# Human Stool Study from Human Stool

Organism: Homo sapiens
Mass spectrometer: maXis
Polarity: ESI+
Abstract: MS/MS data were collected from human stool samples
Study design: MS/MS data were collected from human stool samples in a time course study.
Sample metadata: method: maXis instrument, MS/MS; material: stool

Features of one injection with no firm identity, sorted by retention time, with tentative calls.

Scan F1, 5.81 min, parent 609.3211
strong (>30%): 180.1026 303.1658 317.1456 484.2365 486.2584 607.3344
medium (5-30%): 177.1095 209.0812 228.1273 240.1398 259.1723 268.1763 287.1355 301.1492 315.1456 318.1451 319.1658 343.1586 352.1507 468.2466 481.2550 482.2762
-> Best ion formula, uncertain: C33H45N4O7+. A better scan would help confirm this.
Fragment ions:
m/z 180.1026 C10H14NO2+
m/z 240.1398 C16H18NO+
m/z 259.1723 C17H23O2+
m/z 268.1763 C11H26NO6+
m/z 287.1355 C11H19N4O5+
m/z 301.1492 C12H21N4O5+
m/z 303.1658 C12H23N4O5+
m/z 317.1456 C12H21N4O6+
m/z 318.1451 C16H20N3O4+
m/z 468.2466 C26H34N3O5+
m/z 482.2762 C31H36N3O2+
m/z 484.2365 C27H34NO7+
Candidates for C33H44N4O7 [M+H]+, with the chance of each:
CCC1=C(C)C(Cc2[nH]c(Cc3[nH]c(CC4NC(=O)C(C)=C4CCO)c(C)c3CCC(=O)O)c(CCC(=O)O)c2C)NC1=O, p=0.10
something else, p=0.90

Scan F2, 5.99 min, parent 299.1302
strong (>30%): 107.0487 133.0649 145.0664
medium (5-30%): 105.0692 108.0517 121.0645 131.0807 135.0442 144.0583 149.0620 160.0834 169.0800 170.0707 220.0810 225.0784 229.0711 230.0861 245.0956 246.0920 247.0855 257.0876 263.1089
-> Best ion formula, uncertain: C18H19O4+.
Fragment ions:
m/z 105.0692 C8H9+
m/z 107.0487 C7H7O+
m/z 121.0645 C8H9O+
m/z 133.0649 C9H9O+
m/z 135.0442 C8H7O2+
m/z 145.0664 C10H9O+
m/z 245.0956 C18H13O+ (loss of 3 H2O)
m/z 263.1089 C18H15O2+ (loss of 2 H2O)
Candidates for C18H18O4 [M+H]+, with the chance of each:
Enterolactone, O=C1OCC(Cc2cccc(O)c2)C1Cc1cccc(O)c1, p=0.26
3,4-bis[(4-hydroxyphenyl)methyl]oxolan-2-one, O=C1OCC(Cc2ccc(O)cc2)C1Cc1ccc(O)cc1, p=0.03
something else, p=0.71

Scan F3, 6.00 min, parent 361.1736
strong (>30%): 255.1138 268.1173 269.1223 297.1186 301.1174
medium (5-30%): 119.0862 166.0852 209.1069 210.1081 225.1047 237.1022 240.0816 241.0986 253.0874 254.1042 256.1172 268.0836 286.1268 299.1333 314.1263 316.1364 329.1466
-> Precursor loses CH4O to 329.1466. No formula scored well. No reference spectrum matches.

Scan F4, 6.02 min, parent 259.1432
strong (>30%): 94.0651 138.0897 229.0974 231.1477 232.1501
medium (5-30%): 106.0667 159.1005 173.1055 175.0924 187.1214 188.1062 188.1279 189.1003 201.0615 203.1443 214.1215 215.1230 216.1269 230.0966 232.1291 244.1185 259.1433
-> Best ion formula, uncertain: C15H19N2O2+.
Fragment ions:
m/z 94.0651 C6H8N+
m/z 106.0667 C7H8N+
m/z 138.0897 C8H12NO+
m/z 173.1055 C11H13N2+ (loss of C4H6O2)
m/z 187.1214 C12H15N2+ (loss of C3H4O2)
m/z 188.1062 C12H14NO+ (loss of C3H5NO)
m/z 189.1003 C11H13N2O+ (loss of C4H6O)
m/z 203.1443 C14H19O+ (loss of CN2O)
m/z 214.1215 C14H16NO+ (loss of CH3NO)
m/z 229.0974 C13H13N2O2+ (loss of C2H6)
m/z 231.1477 C14H19N2O+ (loss of CO)
m/z 259.1433 C15H19N2O2+ precursor

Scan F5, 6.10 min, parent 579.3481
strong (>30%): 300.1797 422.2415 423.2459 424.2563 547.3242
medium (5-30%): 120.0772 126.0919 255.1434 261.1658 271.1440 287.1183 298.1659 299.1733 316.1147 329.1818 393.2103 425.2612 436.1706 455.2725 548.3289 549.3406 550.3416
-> Precursor loses CH2O to 549.3406, CH4O to 547.3242. No formula scored well. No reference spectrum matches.

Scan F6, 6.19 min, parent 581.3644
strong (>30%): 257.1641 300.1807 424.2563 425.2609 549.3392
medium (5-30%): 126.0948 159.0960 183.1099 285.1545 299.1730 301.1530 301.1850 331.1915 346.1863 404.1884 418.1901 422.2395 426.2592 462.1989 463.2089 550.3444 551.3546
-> Precursor loses CH2O to 551.3546, CH4O to 549.3392. No formula scored well. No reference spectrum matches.

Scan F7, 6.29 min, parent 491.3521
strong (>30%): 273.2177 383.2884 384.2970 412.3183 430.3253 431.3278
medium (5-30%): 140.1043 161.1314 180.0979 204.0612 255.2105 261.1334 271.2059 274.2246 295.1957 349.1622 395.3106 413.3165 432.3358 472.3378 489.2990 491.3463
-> Precursor loses C2H4O2 to 431.3278. Tentative formulas, best first: C25H51N2O5S+ (score 0.09, explains 88%). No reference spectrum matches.

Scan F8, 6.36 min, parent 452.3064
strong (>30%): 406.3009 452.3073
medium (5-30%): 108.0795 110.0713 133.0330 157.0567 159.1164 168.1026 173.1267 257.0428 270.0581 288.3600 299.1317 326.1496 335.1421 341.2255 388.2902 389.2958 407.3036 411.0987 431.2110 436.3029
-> Best ion formula, uncertain: C24H42N3O5+. A better scan would help confirm this.

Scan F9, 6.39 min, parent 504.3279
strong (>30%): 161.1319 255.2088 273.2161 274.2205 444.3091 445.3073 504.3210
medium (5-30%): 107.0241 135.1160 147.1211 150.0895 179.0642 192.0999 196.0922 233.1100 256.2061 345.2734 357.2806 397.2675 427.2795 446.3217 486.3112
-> Best ion formula, uncertain: C29H46NO6+. A better scan would help confirm this.

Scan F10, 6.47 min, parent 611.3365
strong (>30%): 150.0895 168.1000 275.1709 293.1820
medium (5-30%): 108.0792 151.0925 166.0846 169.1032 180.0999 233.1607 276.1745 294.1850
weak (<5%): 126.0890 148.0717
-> Best ion formula, uncertain: C33H47N4O7+. Class: Tetrapyrroles and derivatives.
Fragment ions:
m/z 108.0792 C7H10N+
m/z 148.0717 C4H10N3O3+
m/z 233.1607 C9H21N4O3+
m/z 275.1709 C11H23N4O4+
m/z 293.1820 C11H25N4O5+

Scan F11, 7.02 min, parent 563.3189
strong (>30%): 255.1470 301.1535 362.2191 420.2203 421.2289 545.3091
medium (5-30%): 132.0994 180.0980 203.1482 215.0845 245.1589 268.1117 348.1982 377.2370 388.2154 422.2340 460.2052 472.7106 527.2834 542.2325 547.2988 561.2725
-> Precursor loses H2O to 545.3091. No formula scored well. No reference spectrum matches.

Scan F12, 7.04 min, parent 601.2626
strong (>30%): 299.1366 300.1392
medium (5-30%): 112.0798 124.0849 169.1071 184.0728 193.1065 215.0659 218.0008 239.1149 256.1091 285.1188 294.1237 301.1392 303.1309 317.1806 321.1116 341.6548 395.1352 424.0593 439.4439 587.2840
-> Best ion formula, uncertain: C33H37N4O7+. Another ion of the same compound would help confirm this.
Fragment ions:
m/z 169.1071 C7H13N4O+
m/z 184.0728 C7H10N3O3+
m/z 215.0659 C8H11N2O5+
m/z 256.1091 C14H14N3O2+
m/z 285.1188 C11H17N4O5+
m/z 294.1237 C17H16N3O2+
m/z 317.1806 C13H25N4O5+

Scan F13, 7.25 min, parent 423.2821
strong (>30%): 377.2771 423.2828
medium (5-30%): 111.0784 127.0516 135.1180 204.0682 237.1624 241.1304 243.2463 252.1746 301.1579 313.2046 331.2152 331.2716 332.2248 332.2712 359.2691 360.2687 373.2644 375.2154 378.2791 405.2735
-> Best ion formula, uncertain: C23H39N2O5+. A better scan would help confirm this.
Fragment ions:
m/z 127.0516 C5H7N2O2+
m/z 135.1180 C10H15+
m/z 237.1624 C13H21N2O2+
m/z 359.2691 C22H35N2O2+ (loss of CH2O2 + H2O)
m/z 377.2771 C22H37N2O3+ (loss of CH2O2)
m/z 405.2735 C23H37N2O4+ (loss of H2O)
m/z 423.2828 C23H39N2O5+ precursor

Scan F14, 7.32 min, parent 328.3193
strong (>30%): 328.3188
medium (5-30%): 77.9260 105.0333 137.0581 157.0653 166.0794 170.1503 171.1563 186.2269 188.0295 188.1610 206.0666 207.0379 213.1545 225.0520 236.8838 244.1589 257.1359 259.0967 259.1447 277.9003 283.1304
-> Best ion formula, uncertain: C20H42NO2+. A better scan would help confirm this.

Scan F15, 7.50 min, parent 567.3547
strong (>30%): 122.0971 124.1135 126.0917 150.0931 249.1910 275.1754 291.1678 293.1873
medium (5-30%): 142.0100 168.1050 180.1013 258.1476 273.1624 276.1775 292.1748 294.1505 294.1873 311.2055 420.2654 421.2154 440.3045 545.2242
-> Fragments with one fitting formula: 124.1135 C8H14N+, 122.0971 C8H12N+. No formula scored well. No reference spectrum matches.

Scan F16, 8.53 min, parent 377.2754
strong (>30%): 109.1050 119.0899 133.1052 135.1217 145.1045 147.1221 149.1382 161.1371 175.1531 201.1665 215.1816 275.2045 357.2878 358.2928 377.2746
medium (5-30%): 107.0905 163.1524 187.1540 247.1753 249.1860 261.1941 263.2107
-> Fragments with one fitting formula: 149.1382 C5H17N4O+. No formula scored well. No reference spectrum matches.

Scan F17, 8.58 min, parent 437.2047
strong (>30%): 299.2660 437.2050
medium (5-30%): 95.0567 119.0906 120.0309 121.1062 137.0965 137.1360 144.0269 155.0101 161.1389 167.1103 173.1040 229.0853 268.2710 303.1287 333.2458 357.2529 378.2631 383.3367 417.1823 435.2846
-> Fragments with one fitting formula: 161.1389 C6H17N4O+. No formula scored well. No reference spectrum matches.

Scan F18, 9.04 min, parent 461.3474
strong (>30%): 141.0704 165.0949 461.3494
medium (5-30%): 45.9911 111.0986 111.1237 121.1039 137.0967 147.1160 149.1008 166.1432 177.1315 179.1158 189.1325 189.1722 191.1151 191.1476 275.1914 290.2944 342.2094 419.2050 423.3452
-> Best ion formula, uncertain: C29H47O4+. What was isolated is the M+2 isotope of that ion.

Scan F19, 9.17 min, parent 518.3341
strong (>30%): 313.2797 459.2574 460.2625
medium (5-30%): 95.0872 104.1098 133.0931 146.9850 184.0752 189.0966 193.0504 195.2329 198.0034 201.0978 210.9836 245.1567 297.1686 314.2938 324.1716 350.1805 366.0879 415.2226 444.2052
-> Precursor loses C3H9N to 459.2574. Fragments with one fitting formula: 95.0872 C7H11+. No formula scored well. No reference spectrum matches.

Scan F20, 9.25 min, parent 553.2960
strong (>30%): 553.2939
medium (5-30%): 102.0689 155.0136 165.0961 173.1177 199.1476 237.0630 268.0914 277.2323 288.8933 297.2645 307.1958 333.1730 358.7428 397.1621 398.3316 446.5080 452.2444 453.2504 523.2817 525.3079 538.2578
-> Precursor loses CH2O to 523.2817. No formula scored well. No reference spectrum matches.

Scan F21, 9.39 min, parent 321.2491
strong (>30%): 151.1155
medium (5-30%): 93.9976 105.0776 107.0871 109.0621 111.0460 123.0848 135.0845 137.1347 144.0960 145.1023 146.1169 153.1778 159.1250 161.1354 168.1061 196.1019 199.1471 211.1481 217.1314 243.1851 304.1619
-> Fragments with one fitting formula: 111.0460 C6H7O2+, 107.0871 C8H11+. No formula scored well. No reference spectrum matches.

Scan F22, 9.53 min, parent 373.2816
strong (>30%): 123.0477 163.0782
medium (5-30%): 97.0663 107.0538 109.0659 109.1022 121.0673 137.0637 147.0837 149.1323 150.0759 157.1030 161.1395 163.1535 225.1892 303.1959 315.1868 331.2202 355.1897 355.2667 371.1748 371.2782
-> Fragments with one fitting formula: 163.1535 C6H19N4O+, 161.1395 C6H17N4O+, 109.1022 C8H13+. No formula scored well. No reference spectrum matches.
